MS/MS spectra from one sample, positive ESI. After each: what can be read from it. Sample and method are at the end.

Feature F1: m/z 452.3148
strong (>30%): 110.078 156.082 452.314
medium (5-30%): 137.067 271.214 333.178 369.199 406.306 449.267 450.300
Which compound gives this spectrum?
Composition C24H42N3O5+; not identified further. A better scan would help confirm this. Observed at 4.6 min.

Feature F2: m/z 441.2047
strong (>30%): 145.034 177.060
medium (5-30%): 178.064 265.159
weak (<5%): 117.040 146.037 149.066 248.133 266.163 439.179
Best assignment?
Composition C24H29N2O6+; not identified further. A better scan would help confirm this. Much of the strong signal is not assigned to this ion. Observed at 4.3 min.

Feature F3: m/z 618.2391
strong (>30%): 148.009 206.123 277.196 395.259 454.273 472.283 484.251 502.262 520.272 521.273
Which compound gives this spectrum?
Tentative composition C26H45NNaO10S2+. (p = 0.66). Observed at 4.4 min.
Fragment ions: 520.272 C26H43NNaO6S+ | 206.123 C9H20NO2S+

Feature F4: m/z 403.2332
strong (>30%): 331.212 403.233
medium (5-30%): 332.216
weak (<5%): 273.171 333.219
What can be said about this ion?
Ion C18H36NaO8+, likely [M+Na]+ of C18H36O8; structure open. (p = 0.85). Observed at 4.4 min.
Ranked candidates for C18H36O8 [M+Na]+: CC(O)COC(C)COC(C)COC(C)COC(C)COCCC(=O)O (30%) | CCC(C)COCCOCCOCCOCCOCCOCCC(=O)O (12%) | CC(O)COC(C)COC(C)COC(C)COC(C)COC(C)C(=O)O (in silico) (3%) | not listed (55%)

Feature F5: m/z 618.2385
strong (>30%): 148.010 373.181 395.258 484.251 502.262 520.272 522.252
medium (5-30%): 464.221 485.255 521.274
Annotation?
Tentative composition C26H45NNaO10S2+. (p = 0.69). Observed at 4.3 min.
Fragment ions: 520.272 C26H43NNaO6S+ | 464.221 C21H38NO6S2+
Ranked candidates for C26H45NO10S2 [M+Na]+: 3-Sulfocholyltaurine, CC(CCC(=O)NCCS(=O)(=O)O)C1CCC2C3C(O)CC4CC(OS(=O)(=O)O)CCC4(C)C3CC(O)C12C (20%) | not listed (80%)

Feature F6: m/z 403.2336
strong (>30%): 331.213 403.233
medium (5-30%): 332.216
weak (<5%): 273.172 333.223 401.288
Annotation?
Ion C18H36NaO8+, likely [M+Na]+ of C18H36O8; structure open. (p = 0.85). Observed at 4.4 min.
Ranked candidates for C18H36O8 [M+Na]+: CC(O)COC(C)COC(C)COC(C)COC(C)COCCC(=O)O (30%) | CCC(C)COCCOCCOCCOCCOCCOCCC(=O)O (12%) | CC(O)COC(C)COC(C)COC(C)COC(C)COC(C)C(=O)O (in silico) (3%) | not listed (55%)

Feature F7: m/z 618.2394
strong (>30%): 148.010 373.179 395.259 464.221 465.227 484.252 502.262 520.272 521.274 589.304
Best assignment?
Tentative composition C26H45NNaO10S2+. A better scan would help confirm this. (p = 0.80). Observed at 4.5 min.
Fragment ions: 520.272 C26H43NNaO6S+ | 465.227 C23H38NaO6S+

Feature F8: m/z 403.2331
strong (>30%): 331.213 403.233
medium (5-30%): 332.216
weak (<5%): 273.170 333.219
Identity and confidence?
Ion C18H36NaO8+, likely [M+Na]+ of C18H36O8; structure open. (p = 0.85). Observed at 4.5 min.
Ranked candidates for C18H36O8 [M+Na]+: CC(O)COC(C)COC(C)COC(C)COC(C)COCCC(=O)O (30%) | CCC(C)COCCOCCOCCOCCOCCOCCC(=O)O (12%) | CC(O)COC(C)COC(C)COC(C)COC(C)COC(C)C(=O)O (in silico) (3%) | not listed (55%)

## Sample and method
MS platform: impact
Method: LC-MS C18 positive ESI, maXis Impact
Run type: pooled QC
Repository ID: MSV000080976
